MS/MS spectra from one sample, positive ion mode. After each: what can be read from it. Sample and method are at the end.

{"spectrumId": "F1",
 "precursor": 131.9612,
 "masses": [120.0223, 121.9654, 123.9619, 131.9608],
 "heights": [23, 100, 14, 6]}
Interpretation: Reads as inorganic or metal-containing ion. This scan alone may not settle the call. Retention time: 13.7 min.

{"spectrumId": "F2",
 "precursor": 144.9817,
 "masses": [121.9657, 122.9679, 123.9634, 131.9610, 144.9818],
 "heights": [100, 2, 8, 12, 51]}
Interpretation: Reads as inorganic or metal-containing ion. Retention time: 13.5 min.

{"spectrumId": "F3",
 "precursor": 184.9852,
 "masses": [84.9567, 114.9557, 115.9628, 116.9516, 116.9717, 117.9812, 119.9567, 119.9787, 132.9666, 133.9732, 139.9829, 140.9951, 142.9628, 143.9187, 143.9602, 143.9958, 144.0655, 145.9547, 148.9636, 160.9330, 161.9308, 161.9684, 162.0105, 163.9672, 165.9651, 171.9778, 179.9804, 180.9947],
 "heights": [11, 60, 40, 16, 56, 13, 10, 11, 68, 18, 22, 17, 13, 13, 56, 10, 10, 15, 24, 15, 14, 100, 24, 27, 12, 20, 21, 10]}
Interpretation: Reads as inorganic or metal-containing ion. Retention time: 14.7 min.

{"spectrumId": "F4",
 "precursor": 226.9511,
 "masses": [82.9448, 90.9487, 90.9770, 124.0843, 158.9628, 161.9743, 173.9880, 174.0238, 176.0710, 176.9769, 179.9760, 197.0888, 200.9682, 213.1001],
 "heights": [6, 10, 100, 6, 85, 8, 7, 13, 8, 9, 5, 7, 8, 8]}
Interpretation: Likely salt cluster ion: C3HO4F3Na3+. Retention time: 14.5 min.

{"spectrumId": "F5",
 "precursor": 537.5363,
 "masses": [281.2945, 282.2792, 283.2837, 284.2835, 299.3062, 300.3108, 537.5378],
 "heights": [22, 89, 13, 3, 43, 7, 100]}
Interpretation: [M+H]+ of C34H68N2O2; a weak lead is N-[2-(hexadecanoylamino)ethyl]hexadecanamide, CCCCCCCCCCCCCCCC(=O)NCCNC(=O)CCCCCCCCCCCCCCC or something close to it. Likely class: Fatty Acyls. Retention time: 14.3 min.
Chance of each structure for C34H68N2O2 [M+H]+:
  N-[2-(hexadecanoylamino)ethyl]hexadecanamide, CCCCCCCCCCCCCCCC(=O)NCCNC(=O)CCCCCCCCCCCCCCC (0.68)
  none of these (0.32)
Fragment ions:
  m/z 281.2945 C18H37N2+
  m/z 282.2792 C18H36NO+
  m/z 299.3062 C18H39N2O+
  m/z 537.5378 C34H69N2O2+ precursor

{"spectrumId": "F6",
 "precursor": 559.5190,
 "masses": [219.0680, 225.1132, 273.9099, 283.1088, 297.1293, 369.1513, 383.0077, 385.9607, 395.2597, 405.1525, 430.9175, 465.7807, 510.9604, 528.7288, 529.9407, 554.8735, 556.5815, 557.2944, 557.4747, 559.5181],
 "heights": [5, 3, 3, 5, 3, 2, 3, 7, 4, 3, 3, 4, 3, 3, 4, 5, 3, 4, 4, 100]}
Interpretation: Tentative composition C34H68N2NaO2+. Another ion of the same compound would help confirm this. Retention time: 14.2 min.

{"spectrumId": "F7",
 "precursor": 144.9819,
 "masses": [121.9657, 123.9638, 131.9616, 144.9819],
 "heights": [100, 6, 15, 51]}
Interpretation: Reads as inorganic or metal-containing ion. Retention time: 14.6 min.

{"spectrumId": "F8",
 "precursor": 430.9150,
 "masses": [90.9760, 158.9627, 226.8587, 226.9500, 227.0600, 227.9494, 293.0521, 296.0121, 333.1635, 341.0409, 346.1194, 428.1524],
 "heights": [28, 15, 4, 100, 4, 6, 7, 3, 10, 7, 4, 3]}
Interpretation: Reads as inorganic or metal-containing ion. Retention time: 14.6 min.

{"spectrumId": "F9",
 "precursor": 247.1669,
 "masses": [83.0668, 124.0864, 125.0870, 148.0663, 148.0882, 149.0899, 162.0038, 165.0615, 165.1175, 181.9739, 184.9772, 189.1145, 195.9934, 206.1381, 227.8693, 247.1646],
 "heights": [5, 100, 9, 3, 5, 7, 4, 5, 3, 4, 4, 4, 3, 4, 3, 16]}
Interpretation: Ion formula C12H19N6+; adduct and structure open. This scan alone may not settle the call. Retention time: 14.6 min.
Fragment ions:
  m/z 124.0864 C6H10N3+ loss of C6H9N3
  m/z 189.1145 C10H13N4+ loss of C2H6N2
  m/z 206.1381 C10H16N5+ loss of C2H3N
  m/z 247.1646 C12H19N6+ precursor

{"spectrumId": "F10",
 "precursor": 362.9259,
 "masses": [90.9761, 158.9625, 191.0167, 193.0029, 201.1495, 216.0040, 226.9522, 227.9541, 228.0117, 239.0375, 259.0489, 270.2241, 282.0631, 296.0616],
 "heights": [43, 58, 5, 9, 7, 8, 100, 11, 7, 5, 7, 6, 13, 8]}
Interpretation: Reads as inorganic or metal-containing ion. Retention time: 14.6 min.

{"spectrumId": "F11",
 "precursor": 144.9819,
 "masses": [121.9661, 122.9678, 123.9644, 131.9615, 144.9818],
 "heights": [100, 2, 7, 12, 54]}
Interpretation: Reads as inorganic or metal-containing ion. Retention time: 14.0 min.

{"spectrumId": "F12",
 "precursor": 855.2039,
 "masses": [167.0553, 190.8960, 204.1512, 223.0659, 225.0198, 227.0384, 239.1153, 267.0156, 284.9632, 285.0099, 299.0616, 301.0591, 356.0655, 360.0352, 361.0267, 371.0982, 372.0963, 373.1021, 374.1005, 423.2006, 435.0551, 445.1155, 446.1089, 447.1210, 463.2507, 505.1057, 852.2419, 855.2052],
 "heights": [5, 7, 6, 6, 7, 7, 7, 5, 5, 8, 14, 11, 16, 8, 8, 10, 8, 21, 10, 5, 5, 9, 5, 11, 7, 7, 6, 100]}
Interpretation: Tentative composition C42H40NaO18+. This scan alone may not settle the call. Retention time: 13.4 min.
Fragment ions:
  m/z 167.0553 C5H11O6+
  m/z 225.0198 C4H10NaO9+
  m/z 227.0384 C6H11O9+
  m/z 285.0099 C7H9O12+
  m/z 299.0616 C9H15O11+
  m/z 371.0982 C16H19O10+
  m/z 855.2052 C42H40NaO18+ precursor

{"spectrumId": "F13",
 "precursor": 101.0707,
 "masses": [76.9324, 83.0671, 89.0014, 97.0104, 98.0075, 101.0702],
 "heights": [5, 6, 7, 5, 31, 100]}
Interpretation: Tentative composition C4H9N2O+. This scan alone may not settle the call. Retention time: 14.6 min.

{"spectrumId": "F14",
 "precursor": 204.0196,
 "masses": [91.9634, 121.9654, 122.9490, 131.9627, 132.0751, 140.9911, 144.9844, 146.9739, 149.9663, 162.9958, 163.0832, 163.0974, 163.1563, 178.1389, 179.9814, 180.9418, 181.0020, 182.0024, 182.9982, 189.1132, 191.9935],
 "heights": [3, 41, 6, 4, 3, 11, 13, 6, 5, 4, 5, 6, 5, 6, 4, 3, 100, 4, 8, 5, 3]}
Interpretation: Likely iron adduct ion: FeC5H12N2O3+. This scan alone may not settle the call. Retention time: 14.6 min.

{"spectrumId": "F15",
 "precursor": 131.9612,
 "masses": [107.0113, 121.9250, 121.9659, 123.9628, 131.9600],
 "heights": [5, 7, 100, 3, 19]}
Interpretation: Reads as inorganic or metal-containing ion. This scan alone may not settle the call. Retention time: 14.5 min.

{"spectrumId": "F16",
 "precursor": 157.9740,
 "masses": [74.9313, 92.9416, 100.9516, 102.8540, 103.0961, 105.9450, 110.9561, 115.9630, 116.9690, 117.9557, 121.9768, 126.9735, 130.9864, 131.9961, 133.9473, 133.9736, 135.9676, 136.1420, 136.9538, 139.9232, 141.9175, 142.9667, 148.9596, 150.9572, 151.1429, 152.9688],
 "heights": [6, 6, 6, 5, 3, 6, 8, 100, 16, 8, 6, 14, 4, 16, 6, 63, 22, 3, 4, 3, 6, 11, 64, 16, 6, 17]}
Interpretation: Reads as inorganic or metal-containing ion. Retention time: 14.7 min.

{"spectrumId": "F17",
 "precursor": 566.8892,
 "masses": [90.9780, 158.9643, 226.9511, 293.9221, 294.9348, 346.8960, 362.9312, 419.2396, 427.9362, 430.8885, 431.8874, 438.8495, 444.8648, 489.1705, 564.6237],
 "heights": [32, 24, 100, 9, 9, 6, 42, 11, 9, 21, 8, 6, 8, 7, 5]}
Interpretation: Reads as inorganic or metal-containing ion. Retention time: 14.6 min.

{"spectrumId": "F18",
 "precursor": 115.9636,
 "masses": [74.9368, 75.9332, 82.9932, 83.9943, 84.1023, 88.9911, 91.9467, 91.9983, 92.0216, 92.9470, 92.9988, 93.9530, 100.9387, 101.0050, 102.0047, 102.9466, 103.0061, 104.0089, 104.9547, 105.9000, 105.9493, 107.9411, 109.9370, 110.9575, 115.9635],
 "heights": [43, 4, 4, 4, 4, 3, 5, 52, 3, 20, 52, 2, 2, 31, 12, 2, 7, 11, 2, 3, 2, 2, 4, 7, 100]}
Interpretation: Reads as inorganic or metal-containing ion. This scan alone may not settle the call. Retention time: 14.7 min.

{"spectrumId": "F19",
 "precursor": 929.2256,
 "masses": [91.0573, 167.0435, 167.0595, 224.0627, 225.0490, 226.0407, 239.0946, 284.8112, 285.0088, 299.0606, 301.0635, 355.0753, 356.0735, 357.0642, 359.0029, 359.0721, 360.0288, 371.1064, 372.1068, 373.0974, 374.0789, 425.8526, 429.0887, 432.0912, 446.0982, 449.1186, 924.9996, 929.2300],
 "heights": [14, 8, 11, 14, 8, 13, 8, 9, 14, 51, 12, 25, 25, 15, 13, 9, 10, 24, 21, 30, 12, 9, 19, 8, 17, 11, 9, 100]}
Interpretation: Reads as siloxane background ion. This scan alone may not settle the call. Retention time: 14.1 min.

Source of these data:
Organism: Citrus medica
Acquired on: maXis 4G
Preparation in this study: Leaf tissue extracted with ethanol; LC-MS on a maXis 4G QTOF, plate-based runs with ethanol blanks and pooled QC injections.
Sample: extract: ethanol; material: leaf; strain: Citron
Study: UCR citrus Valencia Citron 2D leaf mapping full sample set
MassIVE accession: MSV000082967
